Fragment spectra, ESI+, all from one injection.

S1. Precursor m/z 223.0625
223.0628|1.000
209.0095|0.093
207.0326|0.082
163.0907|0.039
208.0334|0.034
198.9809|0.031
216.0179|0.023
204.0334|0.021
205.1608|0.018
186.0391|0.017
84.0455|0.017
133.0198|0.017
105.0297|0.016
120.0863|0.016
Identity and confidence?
Reads as siloxane background ion. This scan alone may not settle the call. Retention 285 s.

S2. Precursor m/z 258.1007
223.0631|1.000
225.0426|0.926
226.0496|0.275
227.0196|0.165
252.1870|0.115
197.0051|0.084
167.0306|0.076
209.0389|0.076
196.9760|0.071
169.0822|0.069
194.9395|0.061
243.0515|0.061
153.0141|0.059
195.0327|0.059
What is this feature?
Reads as siloxane background ion. Retention 286 s.

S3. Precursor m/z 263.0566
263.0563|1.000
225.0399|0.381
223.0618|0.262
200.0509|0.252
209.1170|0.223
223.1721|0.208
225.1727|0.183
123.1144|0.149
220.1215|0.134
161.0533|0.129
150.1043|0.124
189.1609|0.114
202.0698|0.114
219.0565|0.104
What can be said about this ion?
Reads as siloxane background ion. This scan alone may not settle the call. Retention 289 s.

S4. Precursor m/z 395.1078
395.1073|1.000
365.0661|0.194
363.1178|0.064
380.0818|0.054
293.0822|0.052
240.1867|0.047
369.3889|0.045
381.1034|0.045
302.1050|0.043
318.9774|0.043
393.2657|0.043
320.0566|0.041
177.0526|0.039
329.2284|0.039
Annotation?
The ion is C20H20NaO7+. This scan alone may not settle the call. Retention 289 s.

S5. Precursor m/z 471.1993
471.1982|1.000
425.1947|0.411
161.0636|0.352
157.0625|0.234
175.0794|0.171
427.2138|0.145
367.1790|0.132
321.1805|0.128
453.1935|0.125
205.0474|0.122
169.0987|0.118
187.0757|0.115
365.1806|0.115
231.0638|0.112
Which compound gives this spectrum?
Tentatively Limonin, CC1(C)OC2CC(=O)OCC23C1CC(=O)C1(C)C3CCC2(C)C(c3ccoc3)OC(=O)C3OC321 (C26H30O8, [M+H]+). Retention 292 s.

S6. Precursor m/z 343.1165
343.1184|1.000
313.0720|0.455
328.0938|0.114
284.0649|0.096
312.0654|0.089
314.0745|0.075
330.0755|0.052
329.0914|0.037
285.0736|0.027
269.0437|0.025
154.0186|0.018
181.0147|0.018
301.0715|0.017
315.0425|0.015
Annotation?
Likely 6-Demethoxytangeretin, COc1ccc(-c2cc(=O)c3c(OC)cc(OC)c(OC)c3o2)cc1 or a close isomer (C19H18O6, [M+H]+). Class: Flavonoids. Retention 293 s.
Peak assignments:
269.0437: C15H9O5+ (loss of C4H10O)
285.0736: C16H13O5+ (loss of C3H6O)
313.0720: C17H13O6+ (loss of C2H6)
343.1184: C19H19O6+ (precursor)
Candidates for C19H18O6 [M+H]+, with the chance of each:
6-Demethoxytangeretin, COc1ccc(-c2cc(=O)c3c(OC)cc(OC)c(OC)c3o2)cc1, p=23%
Scutellarein tetramethyl ether, COc1ccc(-c2cc(=O)c3c(OC)c(OC)c(OC)cc3o2)cc1, p=11%
COc1ccc(-c2coc3c(OC)c(OC)cc(OC)c3c2=O)cc1, p=4%
something else, p=62%

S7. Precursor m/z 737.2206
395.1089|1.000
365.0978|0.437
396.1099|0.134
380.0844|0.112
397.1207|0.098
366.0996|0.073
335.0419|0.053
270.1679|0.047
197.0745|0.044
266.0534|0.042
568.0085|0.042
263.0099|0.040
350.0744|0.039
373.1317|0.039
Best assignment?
Ion formula probably C32H42NaO18+. This scan alone may not settle the call. Retention 295 s.
Peak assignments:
335.0419: C8H15O14+

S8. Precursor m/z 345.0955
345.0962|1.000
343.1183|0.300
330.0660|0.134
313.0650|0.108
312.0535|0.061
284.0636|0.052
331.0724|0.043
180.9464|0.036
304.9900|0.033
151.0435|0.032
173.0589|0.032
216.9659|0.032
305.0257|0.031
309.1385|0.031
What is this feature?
The ion is C18H17O7+. This scan alone may not settle the call. Retention 298 s.

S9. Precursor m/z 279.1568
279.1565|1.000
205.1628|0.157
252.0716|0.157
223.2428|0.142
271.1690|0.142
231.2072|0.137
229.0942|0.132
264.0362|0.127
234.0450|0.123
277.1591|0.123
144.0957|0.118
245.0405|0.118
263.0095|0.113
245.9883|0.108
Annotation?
Ion formula probably C14H24NaO4+. This ion alone may not settle the call. Much of the strong signal is not assigned to this ion. Retention 300 s.

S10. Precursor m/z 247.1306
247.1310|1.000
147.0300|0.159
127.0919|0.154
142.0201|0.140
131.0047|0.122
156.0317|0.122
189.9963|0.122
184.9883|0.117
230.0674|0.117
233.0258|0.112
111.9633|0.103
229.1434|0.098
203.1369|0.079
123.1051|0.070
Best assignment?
Ion formula probably C13H20NaO3+. This ion alone may not settle the call. Much of the strong signal is not assigned to this ion. Retention 304 s.

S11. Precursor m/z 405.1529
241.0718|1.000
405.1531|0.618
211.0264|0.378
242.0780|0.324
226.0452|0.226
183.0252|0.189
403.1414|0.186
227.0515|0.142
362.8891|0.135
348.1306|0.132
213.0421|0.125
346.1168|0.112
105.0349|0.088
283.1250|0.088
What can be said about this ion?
The ion is C21H25O8+. This scan alone may not settle the call. Retention 310 s.

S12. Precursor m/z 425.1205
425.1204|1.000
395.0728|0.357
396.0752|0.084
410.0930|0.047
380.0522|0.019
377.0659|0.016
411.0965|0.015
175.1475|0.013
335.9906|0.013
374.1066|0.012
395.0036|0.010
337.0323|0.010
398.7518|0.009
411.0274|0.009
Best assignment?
Likely formula C21H22O8 ([M+Na]+, ion C21H22NaO8+). This scan alone may not settle the call. Retention 316 s.
Peak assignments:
395.0728: C19H16NaO8+ (loss of C2H6)
425.1204: C21H22NaO8+ (precursor)

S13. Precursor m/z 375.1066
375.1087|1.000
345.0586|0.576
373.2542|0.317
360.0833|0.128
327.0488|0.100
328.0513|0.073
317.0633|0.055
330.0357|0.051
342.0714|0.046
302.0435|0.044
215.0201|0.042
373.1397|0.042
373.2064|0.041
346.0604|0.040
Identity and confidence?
Likely formula C19H18O8 ([M+H]+, ion C19H19O8+). Class: Flavonoids. Retention 317 s.
Peak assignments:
317.0633: C16H13O7+ (loss of C3H6O)
327.0488: C17H11O7+ (loss of C2H8O)
345.0586: C17H13O8+ (loss of C2H6)
375.1087: C19H19O8+ (precursor)
Candidates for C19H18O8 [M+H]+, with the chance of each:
COc1ccc(O)cc1-c1cc(=O)c2c(O)c(OC)c(OC)c(OC)c2o1, p=11%
Gardenin D, COc1ccc(-c2cc(=O)c3c(O)c(OC)c(OC)c(OC)c3o2)cc1O, p=9%
8-Methoxycirsilineol, COc1cc(-c2cc(=O)c3c(O)c(OC)c(OC)c(OC)c3o2)ccc1O, p=6%
something else, p=74%

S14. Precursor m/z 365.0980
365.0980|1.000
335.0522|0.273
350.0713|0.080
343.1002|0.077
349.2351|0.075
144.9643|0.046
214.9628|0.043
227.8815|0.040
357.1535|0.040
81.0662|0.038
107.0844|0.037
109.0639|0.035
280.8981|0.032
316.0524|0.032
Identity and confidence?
The ion is C19H18NaO6+. Retention 319 s.

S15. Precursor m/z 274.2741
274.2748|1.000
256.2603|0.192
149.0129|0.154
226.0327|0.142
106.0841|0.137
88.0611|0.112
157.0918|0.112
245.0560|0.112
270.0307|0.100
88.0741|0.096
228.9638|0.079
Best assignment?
The ion is C16H36NO2+. Retention 321 s.

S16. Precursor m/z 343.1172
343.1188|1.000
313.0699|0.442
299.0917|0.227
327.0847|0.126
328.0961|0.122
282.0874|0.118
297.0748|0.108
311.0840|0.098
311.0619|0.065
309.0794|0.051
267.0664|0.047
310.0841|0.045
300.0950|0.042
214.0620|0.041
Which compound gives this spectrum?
Likely formula C19H18O6 ([M+H]+, ion C19H19O6+). Class: Flavonoids. Retention 322 s.
Peak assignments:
267.0664: C16H11O4+ (loss of C3H8O2)
297.0748: C17H13O5+ (loss of C2H6O)
299.0917: C17H15O5+ (loss of C2H4O)
313.0699: C17H13O6+ (loss of C2H6)
327.0847: C18H15O6+ (loss of CH4)
343.1188: C19H19O6+ (precursor)
Candidates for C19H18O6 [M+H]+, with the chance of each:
zapotin, COc1cccc(OC)c1-c1cc(=O)c2c(OC)c(OC)ccc2o1, p=11%
something else, p=89%

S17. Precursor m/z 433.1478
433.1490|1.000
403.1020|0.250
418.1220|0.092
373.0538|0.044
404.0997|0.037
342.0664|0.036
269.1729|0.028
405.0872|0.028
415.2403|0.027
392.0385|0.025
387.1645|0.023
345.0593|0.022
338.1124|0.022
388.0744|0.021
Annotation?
Likely formula C22H24O9 ([M+H]+, ion C22H25O9+). Class: Flavonoids. Retention 332 s.
Peak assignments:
345.0593: C17H13O8+ (loss of C5H12O)
403.1020: C20H19O9+ (loss of C2H6)
433.1490: C22H25O9+ (precursor)

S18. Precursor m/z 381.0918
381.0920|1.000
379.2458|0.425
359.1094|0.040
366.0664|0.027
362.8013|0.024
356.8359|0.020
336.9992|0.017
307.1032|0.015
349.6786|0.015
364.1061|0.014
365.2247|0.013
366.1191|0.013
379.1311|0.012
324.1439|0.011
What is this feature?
Ion formula probably C19H18NaO7+. This scan alone may not settle the call. Retention 339 s.

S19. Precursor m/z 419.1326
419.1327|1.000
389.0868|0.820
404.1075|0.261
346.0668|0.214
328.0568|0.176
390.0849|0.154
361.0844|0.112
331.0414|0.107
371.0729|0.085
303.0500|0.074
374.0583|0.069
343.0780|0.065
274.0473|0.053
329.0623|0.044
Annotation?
[M+H]+ of C21H22O9; a weak lead is 7-Hydroxy-3,3',4',5,6,8-hexamethoxyflavone, COc1ccc(-c2oc3c(OC)c(O)c(OC)c(OC)c3c(=O)c2OC)cc1OC or something close to it. Class: Flavonoids. Retention 341 s.
Peak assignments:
303.0500: C15H11O7+ (loss of C6H12O2)
331.0414: C16H11O8+ (loss of C5H12O)
343.0780: C18H15O7+ (loss of C3H8O2)
371.0729: C19H15O8+ (loss of C2H8O)
389.0868: C19H17O9+ (loss of C2H6)
419.1327: C21H23O9+ (precursor)
Candidates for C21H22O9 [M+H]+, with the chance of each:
COc1ccc(-c2oc3c(OC)c(OC)c(OC)c(O)c3c(=O)c2OC)cc1OC, p=30%
Natsudaidain, COc1ccc(-c2oc3c(OC)c(OC)c(OC)c(OC)c3c(=O)c2O)cc1OC, p=7%
7-Hydroxy-3,3',4',5,6,8-hexamethoxyflavone, COc1ccc(-c2oc3c(OC)c(O)c(OC)c(OC)c3c(=O)c2OC)cc1OC, p=5%
Gardenin A, COc1cc(-c2cc(=O)c3c(O)c(OC)c(OC)c(OC)c3o2)cc(OC)c1OC, p=3%
something else, p=55%

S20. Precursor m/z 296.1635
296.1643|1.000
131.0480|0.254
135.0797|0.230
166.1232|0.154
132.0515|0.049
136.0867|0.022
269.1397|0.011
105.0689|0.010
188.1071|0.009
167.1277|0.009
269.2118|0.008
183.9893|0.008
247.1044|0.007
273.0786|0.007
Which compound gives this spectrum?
Likely Herclavine, COc1ccc(CCN(C)C(=O)C=Cc2ccccc2)cc1 (C19H21NO2, [M+H]+). Class: Cinnamic acids and derivatives. Retention 345 s.
Peak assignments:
105.0689: C8H9+ (piece *C=Cc1ccccc1)
131.0480: C9H7O+ (loss of C10H15NO)
135.0797: C9H11O+ (loss of C10H11NO)
166.1232: C10H16NO+ (loss of C9H6O)
296.1643: C19H22NO2+ (precursor)
Candidates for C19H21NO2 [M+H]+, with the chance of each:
Herclavine, COc1ccc(CCN(C)C(=O)C=Cc2ccccc2)cc1, p=76%
something else, p=24%

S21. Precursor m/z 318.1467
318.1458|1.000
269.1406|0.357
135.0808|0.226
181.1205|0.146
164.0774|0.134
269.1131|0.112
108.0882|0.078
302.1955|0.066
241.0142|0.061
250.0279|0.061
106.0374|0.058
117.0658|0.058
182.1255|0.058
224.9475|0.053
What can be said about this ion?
Likely Herclavine, COc1ccc(CCN(C)C(=O)C=Cc2ccccc2)cc1 (C19H21NO2, [M+Na]+). Class: Cinnamic acids and derivatives. This ion alone may not settle the call. Retention 345 s.
Peak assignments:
135.0808: C9H11O+ (loss of C10H10NNaO)
318.1458: C19H21NNaO2+ (precursor)

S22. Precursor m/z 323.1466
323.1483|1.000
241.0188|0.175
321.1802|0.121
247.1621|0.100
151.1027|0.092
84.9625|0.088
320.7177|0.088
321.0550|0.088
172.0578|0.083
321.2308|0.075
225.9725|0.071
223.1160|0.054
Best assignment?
The ion is C15H24NaO6+. This ion alone may not settle the call. Retention 346 s.

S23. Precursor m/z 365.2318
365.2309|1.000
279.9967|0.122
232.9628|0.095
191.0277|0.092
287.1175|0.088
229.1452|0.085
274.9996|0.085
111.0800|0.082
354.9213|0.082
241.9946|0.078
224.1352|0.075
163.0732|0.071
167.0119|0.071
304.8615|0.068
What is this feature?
The ion is C21H33O5+. This scan alone may not settle the call. Retention 353 s.

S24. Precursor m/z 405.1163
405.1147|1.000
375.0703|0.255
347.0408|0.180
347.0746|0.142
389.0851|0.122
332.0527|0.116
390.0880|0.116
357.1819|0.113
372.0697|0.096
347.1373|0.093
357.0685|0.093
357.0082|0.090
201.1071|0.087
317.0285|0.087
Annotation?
Ion formula probably C20H21O9+. This scan alone may not settle the call. Retention 360 s.

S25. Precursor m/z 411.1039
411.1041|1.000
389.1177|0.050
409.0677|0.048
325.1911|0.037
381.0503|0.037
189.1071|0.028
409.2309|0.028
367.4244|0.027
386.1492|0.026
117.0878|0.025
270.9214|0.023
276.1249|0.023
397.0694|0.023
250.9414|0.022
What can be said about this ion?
Ion formula probably C20H20NaO8+. This scan alone may not settle the call. Retention 365 s.

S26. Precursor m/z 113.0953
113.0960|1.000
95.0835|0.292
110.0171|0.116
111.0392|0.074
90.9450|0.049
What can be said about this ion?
Likely formula C7H12O ([M+H]+, ion C7H13O+). Retention 371 s.

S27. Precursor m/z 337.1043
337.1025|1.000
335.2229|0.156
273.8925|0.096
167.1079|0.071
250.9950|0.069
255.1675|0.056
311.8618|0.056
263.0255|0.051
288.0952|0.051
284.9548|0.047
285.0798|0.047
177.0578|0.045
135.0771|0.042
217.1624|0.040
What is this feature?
Ion formula probably C18H18NaO5+. This ion alone may not settle the call. Retention 385 s.

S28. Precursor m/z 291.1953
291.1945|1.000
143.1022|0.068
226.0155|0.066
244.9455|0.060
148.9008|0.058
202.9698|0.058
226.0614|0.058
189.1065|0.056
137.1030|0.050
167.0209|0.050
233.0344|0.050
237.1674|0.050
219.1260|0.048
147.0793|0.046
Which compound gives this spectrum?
Ion formula probably C18H27O3+. This scan alone may not settle the call. Retention 389 s.

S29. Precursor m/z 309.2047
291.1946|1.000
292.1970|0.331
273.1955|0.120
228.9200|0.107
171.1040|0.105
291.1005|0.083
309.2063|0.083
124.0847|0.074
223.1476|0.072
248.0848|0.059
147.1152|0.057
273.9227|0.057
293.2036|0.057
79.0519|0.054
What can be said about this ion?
Likely formula C18H28O4 ([M+H]+, ion C18H29O4+). This scan alone may not settle the call. Retention 390 s.
Peak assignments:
147.1152: C11H15+ (loss of C7H14O4)
223.1476: C17H19+ (loss of CH10O4)
291.1946: C18H27O3+ (loss of H2O)
309.2063: C18H29O4+ (precursor)

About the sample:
Organism or sample type: Citrus sinensis
Instrument: maXis 4G
Material: leaf
Extract: ethanol (100%)
Title: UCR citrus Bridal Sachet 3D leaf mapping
